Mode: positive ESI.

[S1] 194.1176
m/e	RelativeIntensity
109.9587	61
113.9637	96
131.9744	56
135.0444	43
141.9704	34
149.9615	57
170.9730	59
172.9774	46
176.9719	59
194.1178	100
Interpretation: Reads as inorganic or metal-containing ion. (p = 0.80). Retention time: 8.2 min.

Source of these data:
Mass spectrometer: Q Exactive
Run type: blank
Method: C18 RP-UHPLC, positive mode, Q Exactive
Study: ONR HumanStudy
Keywords: Sleep
Repository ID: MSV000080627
